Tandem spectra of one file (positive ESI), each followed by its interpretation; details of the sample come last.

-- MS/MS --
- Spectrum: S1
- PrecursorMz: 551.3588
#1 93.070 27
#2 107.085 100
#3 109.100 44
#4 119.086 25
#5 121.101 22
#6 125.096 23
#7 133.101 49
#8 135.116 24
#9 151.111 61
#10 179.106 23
Tentative composition C31H51O8+. Confidence 0.63. Eluted at 3.8 min.
Fragment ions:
125.096 C8H13O+
119.086 C9H11+
107.085 C8H11+
93.070 C7H9+

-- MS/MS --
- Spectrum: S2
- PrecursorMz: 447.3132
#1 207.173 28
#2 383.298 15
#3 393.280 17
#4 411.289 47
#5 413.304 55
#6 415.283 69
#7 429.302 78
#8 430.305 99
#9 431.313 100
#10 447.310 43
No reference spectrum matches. No confident formula. Precursor loses H2O to 429.302, 3 H2O to 393.280, CH2O2 + H2O to 383.298. Eluted at 3.8 min.

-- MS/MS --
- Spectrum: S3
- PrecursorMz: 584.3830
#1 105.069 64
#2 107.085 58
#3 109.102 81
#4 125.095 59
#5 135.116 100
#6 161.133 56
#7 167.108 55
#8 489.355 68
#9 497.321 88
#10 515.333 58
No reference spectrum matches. No confident formula. By mass alone: 167.108 C10H15O2+, 109.102 C8H13+. Eluted at 3.8 min.

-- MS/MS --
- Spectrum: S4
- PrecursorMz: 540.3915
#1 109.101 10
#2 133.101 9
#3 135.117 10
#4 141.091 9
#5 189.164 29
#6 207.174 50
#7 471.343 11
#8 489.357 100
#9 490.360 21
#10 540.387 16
Ion C30H54NO7+, likely [M+NH4]+ of C30H50O7; structure open. Eluted at 3.8 min.

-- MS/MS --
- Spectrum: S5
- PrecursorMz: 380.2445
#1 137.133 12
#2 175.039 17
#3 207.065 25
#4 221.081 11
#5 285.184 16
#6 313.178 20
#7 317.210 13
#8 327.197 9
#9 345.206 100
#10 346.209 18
Ion C21H34NO5+, likely [M+NH4]+ of C21H30O5; structure open. Confidence 0.88. Eluted at 3.8 min.
Fragment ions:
345.206 C21H29O4+ (loss of H2O + NH3)
327.197 C21H27O3+ (loss of 2 H2O + NH3)
285.184 C19H25O2+ (loss of C2H9NO3)
221.081 C12H13O4+ (loss of C9H21NO)
207.065 C11H11O4+ (loss of C10H23NO)
175.039 C10H7O3+
137.133 C10H17+
Chance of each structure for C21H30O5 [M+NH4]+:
COC(=O)C(C)=C1C(=O)C(O)C2C3(C)CCCC(C)(C)C3CCC23OC13 13%
C=C(C(=O)OC)C1=CC2(O)CCC3C(C)(C)CCCC3(C)C2C(O)C1=O 4%
COC(=O)C1C2=CC(=O)OC2(O)CC2C1CCC1C(C)(C)CCCC21C (in silico) 3%
COC(=O)C1c2ccoc2CC2C1C(O)C(O)C1C(C)(C)CCCC21C 3%
none of these 77%

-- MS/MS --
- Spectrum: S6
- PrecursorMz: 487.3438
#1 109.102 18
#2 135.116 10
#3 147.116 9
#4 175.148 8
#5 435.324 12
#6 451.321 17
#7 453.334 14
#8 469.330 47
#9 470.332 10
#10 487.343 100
Ion formula C30H47O5+; adduct and structure open. A better scan would help confirm this. Confidence 0.96. Eluted at 3.8 min.
Fragment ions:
487.343 precursor
469.330 C30H45O4+ (loss of H2O)
451.321 C30H43O3+ (loss of 2 H2O)
109.102 C8H13+

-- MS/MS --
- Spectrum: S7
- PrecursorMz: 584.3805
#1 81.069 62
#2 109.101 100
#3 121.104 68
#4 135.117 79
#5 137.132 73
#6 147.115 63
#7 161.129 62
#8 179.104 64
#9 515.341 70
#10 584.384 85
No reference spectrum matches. No confident formula. By mass alone: 137.132 C10H17+, 109.101 C8H13+. Eluted at 3.9 min.

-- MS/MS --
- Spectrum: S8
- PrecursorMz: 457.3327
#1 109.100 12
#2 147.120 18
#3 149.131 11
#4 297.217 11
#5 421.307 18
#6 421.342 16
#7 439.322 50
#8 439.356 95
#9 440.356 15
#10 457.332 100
Tentative composition C29H45O4+. Eluted at 3.9 min.

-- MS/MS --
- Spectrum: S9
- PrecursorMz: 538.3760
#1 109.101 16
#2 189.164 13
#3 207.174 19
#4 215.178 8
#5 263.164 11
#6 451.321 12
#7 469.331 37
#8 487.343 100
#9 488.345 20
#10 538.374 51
Ion C30H52NO7+, likely [M+NH4]+ of C30H48O7; structure open. Eluted at 3.9 min.

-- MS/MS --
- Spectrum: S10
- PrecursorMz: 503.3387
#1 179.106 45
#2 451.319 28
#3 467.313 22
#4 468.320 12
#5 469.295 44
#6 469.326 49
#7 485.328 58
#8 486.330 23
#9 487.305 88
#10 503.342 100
Tentative composition C30H47O6+. A better scan would help confirm this. Confidence 0.89. Eluted at 3.9 min.
Fragment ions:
503.342 precursor
487.305 C29H43O6+ (loss of CH4)
485.328 C30H45O5+ (loss of H2O)
469.295 C29H41O5+ (loss of CH6O)

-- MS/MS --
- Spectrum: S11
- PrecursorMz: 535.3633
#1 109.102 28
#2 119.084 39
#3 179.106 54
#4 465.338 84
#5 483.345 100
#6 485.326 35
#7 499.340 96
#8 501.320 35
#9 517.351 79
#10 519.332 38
Ion formula C31H51O7+; adduct and structure open. Confidence 0.91. Eluted at 3.9 min.
Fragment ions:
519.332 C30H47O7+ (loss of CH4)
517.351 C31H49O6+ (loss of H2O)
501.320 C30H45O6+ (loss of CH6O)
485.326 C30H45O5+ (loss of CH6O2)
179.106 C11H15O2+
109.102 C8H13+

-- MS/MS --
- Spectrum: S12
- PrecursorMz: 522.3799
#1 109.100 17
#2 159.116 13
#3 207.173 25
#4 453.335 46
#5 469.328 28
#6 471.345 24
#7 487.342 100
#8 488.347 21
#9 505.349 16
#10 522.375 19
Ion formula C30H52NO6+; adduct and structure open. A better scan would help confirm this. Eluted at 4.0 min.

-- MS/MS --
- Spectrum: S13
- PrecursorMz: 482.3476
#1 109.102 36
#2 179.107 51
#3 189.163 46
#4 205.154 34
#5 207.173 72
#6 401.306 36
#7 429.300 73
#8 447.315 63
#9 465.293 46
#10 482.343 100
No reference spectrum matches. No confident formula. By mass alone: 109.102 C8H13+. Eluted at 4.0 min.

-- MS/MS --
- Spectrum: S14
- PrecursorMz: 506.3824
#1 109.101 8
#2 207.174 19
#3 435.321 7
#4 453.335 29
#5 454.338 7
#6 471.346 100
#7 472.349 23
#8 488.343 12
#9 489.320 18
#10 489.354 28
Tentative composition C30H52NO5+. The call may need more than this one scan. Confidence 0.65. Eluted at 4.0 min.
Fragment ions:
471.346 C30H47O4+ (loss of H2O + NH3)
453.335 C30H45O3+ (loss of 2 H2O + NH3)
109.101 C8H13+

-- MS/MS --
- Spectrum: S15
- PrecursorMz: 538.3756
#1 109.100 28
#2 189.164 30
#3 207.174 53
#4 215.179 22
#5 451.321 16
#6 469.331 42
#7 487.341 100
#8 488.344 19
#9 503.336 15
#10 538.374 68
Ion C30H52NO7+, likely [M+NH4]+ of C30H48O7; structure open. Eluted at 4.0 min.

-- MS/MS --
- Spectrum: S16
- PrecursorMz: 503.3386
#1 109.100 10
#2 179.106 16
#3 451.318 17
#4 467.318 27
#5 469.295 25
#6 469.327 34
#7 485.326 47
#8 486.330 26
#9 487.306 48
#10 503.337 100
Ion formula C30H47O6+; adduct and structure open. A better scan would help confirm this. Eluted at 4.0 min.

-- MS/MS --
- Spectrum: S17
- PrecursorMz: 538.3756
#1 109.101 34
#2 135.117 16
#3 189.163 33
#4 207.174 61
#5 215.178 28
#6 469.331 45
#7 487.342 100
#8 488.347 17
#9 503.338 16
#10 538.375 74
Ion C30H52NO7+, likely [M+NH4]+ of C30H48O7; structure open. Confidence 0.97. Eluted at 4.0 min.
Fragment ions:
538.375 precursor
503.338 C30H47O6+ (loss of H2O + NH3)
207.174 C14H23O+
109.101 C8H13+

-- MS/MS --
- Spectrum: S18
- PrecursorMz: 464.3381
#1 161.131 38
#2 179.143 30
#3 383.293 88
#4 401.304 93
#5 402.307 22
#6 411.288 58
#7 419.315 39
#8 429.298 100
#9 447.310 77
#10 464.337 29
Ion formula C27H46NO5+; adduct and structure open. A better scan would help confirm this. Eluted at 4.1 min.

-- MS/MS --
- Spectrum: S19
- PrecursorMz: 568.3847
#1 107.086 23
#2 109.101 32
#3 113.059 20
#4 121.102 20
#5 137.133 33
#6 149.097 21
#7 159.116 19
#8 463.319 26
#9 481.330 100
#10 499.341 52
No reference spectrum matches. No confident formula. By mass alone: 137.133 C10H17+, 107.086 C8H11+. Eluted at 4.1 min.

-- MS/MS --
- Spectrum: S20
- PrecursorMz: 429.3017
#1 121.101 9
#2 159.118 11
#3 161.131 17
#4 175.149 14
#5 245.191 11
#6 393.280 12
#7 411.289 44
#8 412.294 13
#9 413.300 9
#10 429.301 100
Tentative composition C27H41O4+. A better scan would help confirm this. Confidence 0.81. Eluted at 4.1 min.
Fragment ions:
429.301 precursor
411.289 C27H39O3+ (loss of H2O)
393.280 C27H37O2+ (loss of 2 H2O)
245.191 C17H25O+ (loss of C10H16O3)

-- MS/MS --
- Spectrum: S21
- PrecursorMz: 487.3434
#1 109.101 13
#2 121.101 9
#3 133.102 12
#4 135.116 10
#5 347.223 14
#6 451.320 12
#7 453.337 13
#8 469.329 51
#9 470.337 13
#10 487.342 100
Ion formula C30H47O5+; adduct and structure open. Eluted at 4.1 min.

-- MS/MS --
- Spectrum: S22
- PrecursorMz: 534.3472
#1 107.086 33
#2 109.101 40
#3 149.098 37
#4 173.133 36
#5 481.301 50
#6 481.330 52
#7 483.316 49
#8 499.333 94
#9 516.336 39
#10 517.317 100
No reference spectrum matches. No confident formula. Precursor loses H2O to 516.336. By mass alone: 173.133 C13H17+, 109.101 C8H13+, 107.086 C8H11+. Eluted at 4.1 min.

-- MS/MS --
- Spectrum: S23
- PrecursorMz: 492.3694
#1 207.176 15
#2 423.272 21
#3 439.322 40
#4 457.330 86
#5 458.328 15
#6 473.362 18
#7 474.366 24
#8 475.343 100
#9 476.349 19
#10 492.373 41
Tentative composition C29H50NO5+. Confidence 0.88. Eluted at 4.1 min.
Fragment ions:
492.373 precursor
475.343 C29H47O5+ (loss of NH3)
458.328 C28H44NO4+ (loss of CH6O)
457.330 C29H45O4+ (loss of H2O + NH3)
439.322 C29H43O3+ (loss of 2 H2O + NH3)
207.176 C14H23O+

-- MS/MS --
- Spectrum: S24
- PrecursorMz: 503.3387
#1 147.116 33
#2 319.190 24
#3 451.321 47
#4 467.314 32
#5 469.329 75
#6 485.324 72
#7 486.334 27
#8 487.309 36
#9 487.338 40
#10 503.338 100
Ion formula C30H47O6+; adduct and structure open. A better scan would help confirm this. Eluted at 4.2 min.

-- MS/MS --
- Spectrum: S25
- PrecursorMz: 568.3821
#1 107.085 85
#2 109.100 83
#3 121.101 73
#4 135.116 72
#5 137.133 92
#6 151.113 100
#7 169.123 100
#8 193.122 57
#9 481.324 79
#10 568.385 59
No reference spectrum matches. No confident formula. By mass alone: 137.133 C10H17+. Eluted at 4.2 min.

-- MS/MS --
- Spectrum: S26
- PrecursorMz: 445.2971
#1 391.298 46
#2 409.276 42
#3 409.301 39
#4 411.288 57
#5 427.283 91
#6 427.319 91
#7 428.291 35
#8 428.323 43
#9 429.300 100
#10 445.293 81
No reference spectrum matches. No confident formula. Precursor loses 2 H2O to 409.276. Eluted at 4.2 min.

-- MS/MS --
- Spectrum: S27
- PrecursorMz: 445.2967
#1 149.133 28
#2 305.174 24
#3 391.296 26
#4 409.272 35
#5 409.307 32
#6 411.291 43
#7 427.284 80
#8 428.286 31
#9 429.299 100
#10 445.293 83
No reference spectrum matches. No confident formula. Eluted at 4.2 min.

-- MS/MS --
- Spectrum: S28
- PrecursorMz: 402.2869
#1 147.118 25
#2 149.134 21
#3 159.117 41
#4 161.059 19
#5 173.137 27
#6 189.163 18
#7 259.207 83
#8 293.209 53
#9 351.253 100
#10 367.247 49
Ion C21H40NO6+, likely [M+NH4]+ of C21H36O6; structure open. Eluted at 4.2 min.

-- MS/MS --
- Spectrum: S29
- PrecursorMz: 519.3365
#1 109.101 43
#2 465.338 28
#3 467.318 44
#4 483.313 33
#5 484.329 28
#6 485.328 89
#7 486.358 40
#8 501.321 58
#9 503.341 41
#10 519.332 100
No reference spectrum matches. No confident formula. By mass alone: 109.101 C8H13+. Eluted at 4.3 min.

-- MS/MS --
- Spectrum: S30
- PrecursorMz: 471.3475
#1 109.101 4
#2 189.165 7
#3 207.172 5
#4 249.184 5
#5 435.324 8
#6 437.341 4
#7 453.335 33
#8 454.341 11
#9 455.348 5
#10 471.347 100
Ion formula C30H47O4+; adduct and structure open. A better scan would help confirm this. Eluted at 4.3 min.

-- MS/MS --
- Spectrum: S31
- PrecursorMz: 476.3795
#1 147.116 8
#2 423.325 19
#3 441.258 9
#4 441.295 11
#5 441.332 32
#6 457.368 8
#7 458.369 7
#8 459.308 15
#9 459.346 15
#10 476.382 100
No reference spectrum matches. No confident formula. Precursor loses H2O to 458.369. Eluted at 4.3 min.

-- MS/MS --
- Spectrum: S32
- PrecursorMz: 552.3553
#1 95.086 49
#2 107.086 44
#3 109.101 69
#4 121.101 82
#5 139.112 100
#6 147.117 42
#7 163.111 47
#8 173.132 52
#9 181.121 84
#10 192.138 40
Tentative composition C30H50NO8+. Confidence 0.84. Eluted at 4.3 min.
Fragment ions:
192.138 C12H18NO+
173.132 C13H17+
139.112 C9H15O+
109.101 C8H13+
107.086 C8H11+
95.086 C7H11+

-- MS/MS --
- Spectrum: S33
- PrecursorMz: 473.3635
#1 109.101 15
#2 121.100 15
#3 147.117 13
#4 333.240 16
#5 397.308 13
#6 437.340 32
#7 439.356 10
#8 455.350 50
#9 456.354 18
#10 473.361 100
Ion formula C30H49O4+; adduct and structure open. A better scan would help confirm this. Eluted at 4.3 min.

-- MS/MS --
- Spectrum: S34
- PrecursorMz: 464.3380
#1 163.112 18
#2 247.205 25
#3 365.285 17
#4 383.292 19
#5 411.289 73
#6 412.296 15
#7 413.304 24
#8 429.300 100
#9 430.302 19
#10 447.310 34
Ion C27H46NO5+, likely [M+NH4]+ of C27H42O5; structure open. Confidence 0.85. Eluted at 4.3 min.
Fragment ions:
447.310 C27H43O5+ (loss of NH3)
429.300 C27H41O4+ (loss of H2O + NH3)
412.296 C27H40O3+•
411.289 C27H39O3+ (loss of 2 H2O + NH3)
365.285 C26H37O+ (loss of CH9NO4)
247.205 C17H27O+
163.112 C11H15O+

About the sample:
Source given for the study: eudicotyledons
Mass spectrometer: Maxis II q-TOF
Preparation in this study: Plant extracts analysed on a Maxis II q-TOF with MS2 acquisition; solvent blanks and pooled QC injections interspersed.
Study: Various plant parts
Tags: Euphorbia, LC-MS
